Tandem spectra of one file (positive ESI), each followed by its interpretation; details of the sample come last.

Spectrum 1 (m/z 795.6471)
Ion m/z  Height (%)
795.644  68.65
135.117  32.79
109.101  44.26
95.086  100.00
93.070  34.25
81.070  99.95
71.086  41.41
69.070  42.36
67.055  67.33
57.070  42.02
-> Ion formula probably C49H88NaO6+. Observed at 207 s.
Peaks:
  57.070 = C4H9+
  67.055 = C5H7+
  69.070 = C5H9+
  71.086 = C5H11+
  81.070 = C6H9+
  93.070 = C7H9+
  95.086 = C7H11+
  109.101 = C8H13+
  135.117 = C10H15+
  795.644 = precursor

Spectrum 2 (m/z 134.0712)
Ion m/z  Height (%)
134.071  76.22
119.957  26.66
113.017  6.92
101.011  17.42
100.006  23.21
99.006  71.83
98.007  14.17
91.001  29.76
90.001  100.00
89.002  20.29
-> Ion formula probably C7H8N3+. The call may need more than this one scan. Some main peaks are unassigned, so the spectrum may be mixed. Observed at 146 s.

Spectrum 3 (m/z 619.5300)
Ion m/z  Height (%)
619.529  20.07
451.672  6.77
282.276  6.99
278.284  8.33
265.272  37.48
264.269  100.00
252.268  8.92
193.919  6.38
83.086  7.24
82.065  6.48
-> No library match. Formula: undetermined. By mass alone: 83.086 C6H11+, 82.065 C5H8N+. Observed at 210 s.

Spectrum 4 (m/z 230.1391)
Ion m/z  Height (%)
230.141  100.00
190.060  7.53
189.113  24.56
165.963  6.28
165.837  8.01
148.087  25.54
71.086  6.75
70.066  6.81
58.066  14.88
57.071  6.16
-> Ion formula probably C12H16N5+. The call may need more than this one scan. (p = 0.67). Observed at 150 s.
Peaks:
  57.071 = C4H9+
  58.066 = C3H8N+
  70.066 = C4H8N+
  71.086 = C5H11+
  148.087 = C8H10N3+ loss of C4H6N2
  189.113 = C10H13N4+ loss of C2H3N
  230.141 = precursor

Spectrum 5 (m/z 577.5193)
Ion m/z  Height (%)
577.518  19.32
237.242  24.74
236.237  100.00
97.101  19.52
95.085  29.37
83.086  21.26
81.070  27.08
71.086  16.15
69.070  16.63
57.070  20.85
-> Ion formula probably C37H69O4+. (p = 0.83). Observed at 209 s.
Peaks:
  57.070 = C4H9+
  69.070 = C5H9+
  71.086 = C5H11+
  81.070 = C6H9+
  83.086 = C6H11+
  95.085 = C7H11+
  97.101 = C7H13+
  577.518 = precursor

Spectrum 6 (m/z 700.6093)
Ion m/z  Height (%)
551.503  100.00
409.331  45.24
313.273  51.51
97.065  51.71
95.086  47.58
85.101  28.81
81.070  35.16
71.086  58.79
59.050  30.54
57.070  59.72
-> Ion formula probably C41H82NO7+. Observed at 199 s.
Peaks:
  57.070 = C4H9+
  59.050 = C3H7O+
  71.086 = C5H11+
  81.070 = C6H9+
  85.101 = C6H13+
  95.086 = C7H11+
  97.065 = C6H9O+
  313.273 = C19H37O3+
  551.503 = C35H67O4+

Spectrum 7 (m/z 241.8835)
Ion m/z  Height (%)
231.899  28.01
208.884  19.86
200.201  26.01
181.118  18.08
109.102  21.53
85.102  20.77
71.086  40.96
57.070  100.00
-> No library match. Formula: undetermined. Observed at 154 s.

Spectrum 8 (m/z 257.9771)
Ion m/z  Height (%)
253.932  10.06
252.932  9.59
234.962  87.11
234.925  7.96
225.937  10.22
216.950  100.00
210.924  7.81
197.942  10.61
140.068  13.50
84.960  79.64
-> Likely inorganic or metal-containing ion. (p = 0.80). Observed at 16 s.

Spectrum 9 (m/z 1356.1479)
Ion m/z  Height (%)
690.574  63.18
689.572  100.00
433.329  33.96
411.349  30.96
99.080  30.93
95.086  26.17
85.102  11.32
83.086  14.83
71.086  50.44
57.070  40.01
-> Composition C82H156NaO12+; not identified further. This ion alone may not settle the call. (p = 0.98). Observed at 194 s.
Peaks:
  57.070 = C4H9+
  71.086 = C5H11+
  83.086 = C6H11+
  85.102 = C6H13+
  95.086 = C7H11+
  99.080 = C6H11O+
  411.349 = C25H47O4+

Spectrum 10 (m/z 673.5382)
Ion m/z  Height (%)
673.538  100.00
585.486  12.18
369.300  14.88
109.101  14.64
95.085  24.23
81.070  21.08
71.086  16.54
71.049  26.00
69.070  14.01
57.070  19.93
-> Ion formula probably C40H74NaO6+. Observed at 218 s.
Peaks:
  57.070 = C4H9+
  69.070 = C5H9+
  71.049 = C4H7O+
  71.086 = C5H11+
  81.070 = C6H9+
  95.085 = C7H11+
  109.101 = C8H13+
  369.300 = C22H41O4+
  673.538 = precursor

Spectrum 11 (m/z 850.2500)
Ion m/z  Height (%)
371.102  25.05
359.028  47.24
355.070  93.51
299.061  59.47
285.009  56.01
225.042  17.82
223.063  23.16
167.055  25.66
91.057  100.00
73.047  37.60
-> Likely siloxane background ion. (p = 0.95). Observed at 219 s.

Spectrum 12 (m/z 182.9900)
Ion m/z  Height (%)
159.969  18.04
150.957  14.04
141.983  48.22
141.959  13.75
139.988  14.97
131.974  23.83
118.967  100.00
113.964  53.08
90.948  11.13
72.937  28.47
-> Likely inorganic or metal-containing ion. (p = 0.80). Observed at 173 s.

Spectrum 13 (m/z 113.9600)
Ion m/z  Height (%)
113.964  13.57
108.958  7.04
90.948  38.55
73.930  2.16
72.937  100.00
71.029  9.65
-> Likely inorganic or metal-containing ion. (p = 0.80). Observed at 15 s.

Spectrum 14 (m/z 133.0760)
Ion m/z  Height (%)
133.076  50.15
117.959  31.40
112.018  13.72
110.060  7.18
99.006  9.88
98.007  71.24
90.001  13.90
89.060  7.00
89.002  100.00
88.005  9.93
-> Composition C8H9N2+; not identified further. This ion alone may not settle the call. Some main peaks are unassigned, so the spectrum may be mixed. Observed at 204 s.

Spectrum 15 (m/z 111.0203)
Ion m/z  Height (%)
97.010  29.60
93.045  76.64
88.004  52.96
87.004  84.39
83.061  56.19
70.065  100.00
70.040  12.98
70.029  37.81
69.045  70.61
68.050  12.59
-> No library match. Formula: undetermined. Observed at 193 s.

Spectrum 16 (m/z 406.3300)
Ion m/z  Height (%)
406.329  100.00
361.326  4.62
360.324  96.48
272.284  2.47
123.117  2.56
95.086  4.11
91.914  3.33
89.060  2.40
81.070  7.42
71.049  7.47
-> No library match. Formula: undetermined. Neutral losses: CH2O2 to 360.324. By mass alone: 81.070 C6H9+, 71.049 C4H7O+. Observed at 183 s.

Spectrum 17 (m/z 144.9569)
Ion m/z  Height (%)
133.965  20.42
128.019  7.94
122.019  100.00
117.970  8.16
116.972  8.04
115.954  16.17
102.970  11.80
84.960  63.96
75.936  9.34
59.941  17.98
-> Likely inorganic or metal-containing ion. (p = 0.80). Observed at 16 s.

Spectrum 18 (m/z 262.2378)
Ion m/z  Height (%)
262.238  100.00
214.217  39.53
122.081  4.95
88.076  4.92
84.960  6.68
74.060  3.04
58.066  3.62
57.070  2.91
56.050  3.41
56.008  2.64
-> [M+H]+ of C14H31NO3; a weak lead is N,N-bis(2-hydroxyethyl)decan-1-amine oxide, CCCCCCCCCC[N+]([O-])(CCO)CCO or something close to it. (p = 0.51). Observed at 135 s.
Peaks:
  56.050 = C3H6N+
  57.070 = C4H9+
  58.066 = C3H8N+
  74.060 = C3H8NO+
  88.076 = C4H10NO+
  122.081 = C4H12NO3+
  214.217 = C13H28NO+ loss of CH4O2
  262.238 = precursor
Structure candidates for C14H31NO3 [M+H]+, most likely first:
  N,N-bis(2-hydroxyethyl)decan-1-amine oxide, CCCCCCCCCC[N+]([O-])(CCO)CCO, p=0.50
  something else, p=0.50

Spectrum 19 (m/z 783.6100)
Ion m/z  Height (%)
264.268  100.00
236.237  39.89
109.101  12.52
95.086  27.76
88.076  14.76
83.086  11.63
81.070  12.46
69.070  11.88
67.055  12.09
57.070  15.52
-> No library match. Formula: undetermined. By mass alone: 109.101 C8H13+, 95.086 C7H11+, 88.076 C4H10NO+, 83.086 C6H11+, 81.070 C6H9+, 69.070 C5H9+, 67.055 C5H7+, 57.070 C4H9+. Observed at 182 s.

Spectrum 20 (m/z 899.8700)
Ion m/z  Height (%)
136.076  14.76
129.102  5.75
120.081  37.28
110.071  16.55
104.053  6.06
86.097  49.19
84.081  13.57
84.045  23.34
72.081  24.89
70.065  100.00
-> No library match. Formula: undetermined. By mass alone: 136.076 C8H10NO+, 120.081 C8H10N+, 86.097 C5H12N+, 84.081 C5H10N+, 84.045 C4H6NO+, 72.081 C4H10N+, 70.065 C4H8N+. Possible markers: 120.081 (phenylalanine immonium), 86.097 (leucine or isoleucine immonium), 84.045 (glutamate or glutamine fragment). Observed at 135 s.

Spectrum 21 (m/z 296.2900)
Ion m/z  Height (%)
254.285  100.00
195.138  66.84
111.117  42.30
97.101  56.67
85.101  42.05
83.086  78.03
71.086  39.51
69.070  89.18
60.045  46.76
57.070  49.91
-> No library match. Formula: undetermined. By mass alone: 85.101 C6H13+, 83.086 C6H11+, 71.086 C5H11+, 69.070 C5H9+, 60.045 C2H6NO+, 57.070 C4H9+. Observed at 148 s.

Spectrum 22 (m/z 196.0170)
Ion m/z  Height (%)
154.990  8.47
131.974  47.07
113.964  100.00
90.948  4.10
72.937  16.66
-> Likely inorganic or metal-containing ion. (p = 0.80). Observed at 136 s.

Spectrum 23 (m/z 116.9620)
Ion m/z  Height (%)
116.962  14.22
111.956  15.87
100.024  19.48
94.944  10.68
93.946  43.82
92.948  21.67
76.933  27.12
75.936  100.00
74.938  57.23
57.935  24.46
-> Likely inorganic or metal-containing ion. (p = 0.80). Observed at 16 s.

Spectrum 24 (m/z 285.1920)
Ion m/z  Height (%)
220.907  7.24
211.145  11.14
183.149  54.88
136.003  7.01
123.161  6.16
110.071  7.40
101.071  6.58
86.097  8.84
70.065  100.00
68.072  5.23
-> [M+H]+ of C13H24N4O3; a weak lead is Melanocyte-inhibiting factor, CC(C)CC(NC(=O)C1CCCN1)C(=O)NCC(N)=O or something close to it. (p = 0.68). Observed at 7 s.
Peaks:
  70.065 = C4H8N+
  86.097 = C5H12N+
  101.071 = C4H9N2O+
  110.071 = C5H8N3+
  183.149 = C10H19N2O+
  211.145 = C11H19N2O2+ loss of C2H6N2O

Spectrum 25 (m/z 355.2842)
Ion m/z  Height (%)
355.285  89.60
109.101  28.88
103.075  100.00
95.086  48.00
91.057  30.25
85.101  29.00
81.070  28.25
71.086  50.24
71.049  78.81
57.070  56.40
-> Ion formula probably C21H39O4+. Observed at 186 s.
Peaks:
  57.070 = C4H9+
  71.049 = C4H7O+
  71.086 = C5H11+
  81.070 = C6H9+
  85.101 = C6H13+
  95.086 = C7H11+
  103.075 = C5H11O2+
  109.101 = C8H13+
  355.285 = precursor

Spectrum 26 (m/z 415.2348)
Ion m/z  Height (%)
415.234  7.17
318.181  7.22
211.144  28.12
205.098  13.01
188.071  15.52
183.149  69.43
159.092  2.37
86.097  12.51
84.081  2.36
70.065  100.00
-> [M+H]+ of C22H30N4O4; a weak lead is CCC(C)C(NC(=O)C1CCCN1)C(=O)NC(Cc1c[nH]c2ccccc12)C(=O)O or something close to it. (p = 0.53). Observed at 128 s.
Peaks:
  70.065 = C4H8N+
  86.097 = C5H12N+
  183.149 = C10H19N2O+
  188.071 = C11H10NO2+
  205.098 = C11H13N2O2+
  211.144 = C11H19N2O2+
  318.181 = C17H24N3O3+ loss of C5H7NO
  415.234 = precursor
Structure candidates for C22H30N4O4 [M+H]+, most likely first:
  CC(C)CC(NC(=O)C1CCCN1)C(=O)NC(Cc1c[nH]c2ccccc12)C(=O)O, p=0.23
  CCC(C)C(NC(=O)C1CCCN1)C(=O)NC(Cc1c[nH]c2ccccc12)C(=O)O, p=0.10
  something else, p=0.67

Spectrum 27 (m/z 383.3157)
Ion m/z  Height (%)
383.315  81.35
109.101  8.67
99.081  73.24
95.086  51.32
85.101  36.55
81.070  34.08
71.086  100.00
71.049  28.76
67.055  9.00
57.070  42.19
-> C23H43O4+; most likely C23H44O5 as [M+H-H2O]+. No structure assigned. Class: Glycerolipids. (p = 0.79). Observed at 157 s.
Peaks:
  57.070 = C4H9+
  67.055 = C5H7+
  71.049 = C4H7O+
  71.086 = C5H11+
  81.070 = C6H9+
  85.101 = C6H13+
  95.086 = C7H11+
  99.081 = C6H11O+
  109.101 = C8H13+
  383.315 = precursor

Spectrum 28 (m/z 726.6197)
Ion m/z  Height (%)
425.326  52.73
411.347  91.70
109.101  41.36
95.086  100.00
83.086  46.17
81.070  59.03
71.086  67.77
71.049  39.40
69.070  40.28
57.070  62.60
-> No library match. Formula: undetermined. By mass alone: 109.101 C8H13+, 95.086 C7H11+, 83.086 C6H11+, 81.070 C6H9+, 71.086 C5H11+, 71.049 C4H7O+, 69.070 C5H9+, 57.070 C4H9+. Observed at 163 s.

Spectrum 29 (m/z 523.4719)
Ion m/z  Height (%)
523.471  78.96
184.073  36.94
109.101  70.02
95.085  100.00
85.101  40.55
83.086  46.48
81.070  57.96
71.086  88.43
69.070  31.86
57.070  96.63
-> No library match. Formula candidates: C33H63O4+ 0.77. The first would be C33H62O4 as [M+H]+. Assuming C33H63O4+: peaks explained: 109.101 C8H13+, 95.085 C7H11+, 85.101 C6H13+, 83.086 C6H11+, 81.070 C6H9+, 71.086 C5H11+, 69.070 C5H9+, 57.070 C4H9+. Observed at 159 s.

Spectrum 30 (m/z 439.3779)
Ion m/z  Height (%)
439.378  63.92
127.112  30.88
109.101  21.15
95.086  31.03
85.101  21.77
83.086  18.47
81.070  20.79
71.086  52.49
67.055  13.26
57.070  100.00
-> Ion formula probably C27H51O4+. Observed at 189 s.
Peaks:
  57.070 = C4H9+
  67.055 = C5H7+
  71.086 = C5H11+
  81.070 = C6H9+
  83.086 = C6H11+
  85.101 = C6H13+
  95.086 = C7H11+
  109.101 = C8H13+
  127.112 = C8H15O+
  439.378 = precursor

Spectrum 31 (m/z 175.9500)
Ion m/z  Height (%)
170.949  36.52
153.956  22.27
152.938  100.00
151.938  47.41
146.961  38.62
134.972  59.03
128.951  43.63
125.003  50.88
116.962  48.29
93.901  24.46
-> Likely inorganic or metal-containing ion. (p = 0.65). Observed at 17 s.

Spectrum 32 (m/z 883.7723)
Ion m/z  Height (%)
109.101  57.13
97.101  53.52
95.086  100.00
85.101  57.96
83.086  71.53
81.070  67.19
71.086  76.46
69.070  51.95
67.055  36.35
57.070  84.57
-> C55H104NaO6+; most likely C55H104O6 as [M+Na]+. No structure assigned. (p = 0.90). Observed at 196 s.
Peaks:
  57.070 = C4H9+
  67.055 = C5H7+
  69.070 = C5H9+
  71.086 = C5H11+
  81.070 = C6H9+
  83.086 = C6H11+
  85.101 = C6H13+
  95.086 = C7H11+
  97.101 = C7H13+
  109.101 = C8H13+

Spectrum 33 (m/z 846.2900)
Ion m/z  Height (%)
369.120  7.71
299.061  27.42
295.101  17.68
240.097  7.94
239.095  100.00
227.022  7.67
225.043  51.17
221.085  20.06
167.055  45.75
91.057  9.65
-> Likely siloxane background ion. (p = 0.95). Observed at 192 s.

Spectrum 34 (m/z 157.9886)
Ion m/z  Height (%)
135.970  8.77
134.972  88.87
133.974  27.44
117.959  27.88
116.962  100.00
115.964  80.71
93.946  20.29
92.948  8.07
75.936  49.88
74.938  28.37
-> Likely inorganic or metal-containing ion. (p = 0.80). Observed at 17 s.

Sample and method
Mass spectrometer: Q Exactive
Run type: blank
Method: C18 RP-UHPLC positive, Q Exactive
Data set: cheese cultures - Jan 2018
MassIVE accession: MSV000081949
